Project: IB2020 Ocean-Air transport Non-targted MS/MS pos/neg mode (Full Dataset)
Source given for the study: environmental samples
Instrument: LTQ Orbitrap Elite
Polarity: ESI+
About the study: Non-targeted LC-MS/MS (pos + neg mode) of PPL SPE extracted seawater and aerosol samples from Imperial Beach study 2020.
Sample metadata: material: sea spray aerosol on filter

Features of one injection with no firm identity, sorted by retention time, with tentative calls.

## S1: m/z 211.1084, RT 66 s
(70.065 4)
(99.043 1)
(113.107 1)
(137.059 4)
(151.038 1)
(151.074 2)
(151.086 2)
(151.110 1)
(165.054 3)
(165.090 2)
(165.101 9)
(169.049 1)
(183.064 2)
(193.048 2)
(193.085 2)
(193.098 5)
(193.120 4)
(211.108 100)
Mass differences fit H2O to 193.098. By mass alone: 165.101 C9H13N2O+, 151.086 C8H11N2O+, 151.038 C8H7O3+, 137.059 C8H9O2+, 113.107 C6H13N2+, 99.043 C5H7O2+, 70.065 C4H8N+. Often a marker: 70.065 (proline immonium); isomers are possible. No confident formula. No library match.

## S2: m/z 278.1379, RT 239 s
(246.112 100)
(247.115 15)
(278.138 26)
C15H20NO4+; most likely C15H19NO4 as [M+H]+. No structure assigned.
Peak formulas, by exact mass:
278.138: C15H20NO4+ (precursor)
246.112: C14H16NO3+ (loss of CH4O)

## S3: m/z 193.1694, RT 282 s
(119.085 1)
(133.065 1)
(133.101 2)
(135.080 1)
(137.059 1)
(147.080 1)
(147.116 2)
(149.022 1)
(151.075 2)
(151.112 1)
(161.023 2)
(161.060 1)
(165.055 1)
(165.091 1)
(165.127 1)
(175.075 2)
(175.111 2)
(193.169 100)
By mass alone: 147.116 C11H15+, 133.101 C10H13+, 119.085 C9H11+. No confident formula. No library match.

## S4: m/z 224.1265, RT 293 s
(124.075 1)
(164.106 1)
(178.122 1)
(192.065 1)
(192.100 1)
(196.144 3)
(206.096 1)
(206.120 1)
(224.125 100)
Mass differences fit CH4O to 192.100, C2H4O2 to 164.106. By mass alone: 124.075 C7H10NO+. No confident formula. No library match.

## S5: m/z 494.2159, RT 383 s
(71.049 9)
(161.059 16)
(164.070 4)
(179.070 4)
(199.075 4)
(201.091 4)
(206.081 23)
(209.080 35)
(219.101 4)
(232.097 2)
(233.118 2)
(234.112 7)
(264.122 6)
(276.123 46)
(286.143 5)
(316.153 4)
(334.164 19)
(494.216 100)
Tentative composition C28H32NO7+.
Peak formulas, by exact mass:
494.216: C28H32NO7+ (precursor)
334.164: C18H24NO5+
316.153: C18H22NO4+
286.143: C17H20NO3+
276.123: C15H18NO4+
264.122: C14H18NO4+
234.112: C13H16NO3+
232.097: C13H14NO3+
219.101: C13H15O3+
209.080: C11H13O4+
206.081: C11H12NO3+
201.091: C13H13O2+
199.075: C13H11O2+
179.070: C10H11O3+
164.070: C9H10NO2+
161.059: C10H9O2+
71.049: C4H7O+

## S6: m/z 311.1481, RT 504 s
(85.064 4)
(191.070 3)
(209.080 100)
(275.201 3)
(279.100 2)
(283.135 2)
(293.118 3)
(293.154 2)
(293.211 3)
Tentative composition C16H23O6+.
Peak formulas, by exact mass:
209.080: C11H13O4+

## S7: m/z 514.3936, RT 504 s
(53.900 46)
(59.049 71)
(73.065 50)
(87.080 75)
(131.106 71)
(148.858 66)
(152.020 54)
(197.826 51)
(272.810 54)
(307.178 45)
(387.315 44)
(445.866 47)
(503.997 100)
Composition C25H56NO9+; not identified further. A better scan would help confirm this.

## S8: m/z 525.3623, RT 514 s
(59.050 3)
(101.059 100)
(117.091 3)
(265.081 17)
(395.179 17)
Tentative composition C26H53O10+. Another ion of the same compound would help confirm this.
Peak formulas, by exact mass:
101.059: C5H9O2+

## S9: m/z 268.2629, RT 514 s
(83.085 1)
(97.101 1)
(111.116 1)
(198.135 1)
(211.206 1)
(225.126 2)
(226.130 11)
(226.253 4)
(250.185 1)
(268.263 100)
Composition C17H34NO+; not identified further. A better scan would help confirm this.

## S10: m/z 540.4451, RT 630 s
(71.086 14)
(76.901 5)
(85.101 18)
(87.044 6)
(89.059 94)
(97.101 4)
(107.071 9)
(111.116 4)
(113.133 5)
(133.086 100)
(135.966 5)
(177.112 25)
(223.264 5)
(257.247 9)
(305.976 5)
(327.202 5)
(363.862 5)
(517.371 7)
Tentatively CCCCCCCCCCCCCCOCCOCCOCCOCCOCCOCCOCCO or a related isomer (C28H58O8, [M+NH4]+). Class: Organooxygen compounds.
Peak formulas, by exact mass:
257.247: C16H33O2+
113.133: C8H17+
111.116: C8H15+
107.071: C4H11O3+
97.101: C7H13+
87.044: C4H7O2+
85.101: C6H13+
71.086: C5H11+
Ranked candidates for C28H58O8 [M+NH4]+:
0.57 CCCCCCCCCCCCCCOCCOCCOCCOCCOCCOCCOCCO
0.43 none of these

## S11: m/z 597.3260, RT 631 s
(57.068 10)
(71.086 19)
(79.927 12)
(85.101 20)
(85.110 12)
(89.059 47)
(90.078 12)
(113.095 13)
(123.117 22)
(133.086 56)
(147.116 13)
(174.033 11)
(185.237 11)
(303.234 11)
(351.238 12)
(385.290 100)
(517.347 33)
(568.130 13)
By mass alone: 147.116 C11H15+, 133.086 C6H13O3+, 123.117 C9H15+, 89.059 C4H9O2+, 85.101 C6H13+, 71.086 C5H11+. Often a marker: 133.086 (polyethylene glycol unit), 89.059 (polyethylene glycol unit); isomers are possible. No confident formula. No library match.

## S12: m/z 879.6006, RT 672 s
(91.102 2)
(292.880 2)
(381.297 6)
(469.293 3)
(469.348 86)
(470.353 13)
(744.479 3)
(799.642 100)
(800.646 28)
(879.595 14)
Tentative composition C44H88NaO15+. Another ion of the same compound would help confirm this. Much of the strong signal is not assigned to this ion.

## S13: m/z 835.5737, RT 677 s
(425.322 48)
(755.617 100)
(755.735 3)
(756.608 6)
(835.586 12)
Tentative composition C42H84NaO14+. Another ion of the same compound would help confirm this. Much of the strong signal is not assigned to this ion.

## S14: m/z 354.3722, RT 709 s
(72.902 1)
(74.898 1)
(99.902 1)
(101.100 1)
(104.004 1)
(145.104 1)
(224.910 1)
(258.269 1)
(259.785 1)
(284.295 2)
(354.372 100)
Tentative composition C23H48NO+.

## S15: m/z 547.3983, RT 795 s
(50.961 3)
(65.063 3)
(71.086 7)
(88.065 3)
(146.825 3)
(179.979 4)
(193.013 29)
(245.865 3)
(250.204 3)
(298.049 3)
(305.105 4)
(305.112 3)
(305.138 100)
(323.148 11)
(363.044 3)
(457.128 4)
C33H55O6+; most likely C33H54O6 as [M+H]+. No structure assigned. Class: Benzene and substituted derivatives. A better scan would help confirm this.
Peak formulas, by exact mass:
323.148: C17H23O6+
305.138: C17H21O5+
193.013: C9H5O5+
71.086: C5H11+
Ranked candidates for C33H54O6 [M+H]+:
0.18 trioctyl benzene-1,2,4-tricarboxylate, CCCCCCCCOC(=O)c1ccc(C(=O)OCCCCCCCC)c(C(=O)OCCCCCCCC)c1
0.14 Tris(2-ethylhexyl)trimellitate, CCCCC(CC)COC(=O)c1ccc(C(=O)OCC(CC)CCCC)c(C(=O)OCC(CC)CCCC)c1
0.04 tris(6-methylheptyl) benzene-1,2,4-tricarboxylate, CC(C)CCCCCOC(=O)c1ccc(C(=O)OCCCCCC(C)C)c(C(=O)OCCCCCC(C)C)c1
0.64 none of these

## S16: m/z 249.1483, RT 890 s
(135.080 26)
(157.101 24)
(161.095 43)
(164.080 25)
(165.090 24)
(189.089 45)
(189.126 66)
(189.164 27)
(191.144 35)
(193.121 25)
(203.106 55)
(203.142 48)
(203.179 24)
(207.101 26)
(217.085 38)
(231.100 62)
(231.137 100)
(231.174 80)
Mass differences fit H2O to 231.137, CH2O2 to 203.142, C2H6O to 203.106, C2H4O2 to 189.126. By mass alone: 157.101 C12H13+, 135.080 C9H11O+. No confident formula. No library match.
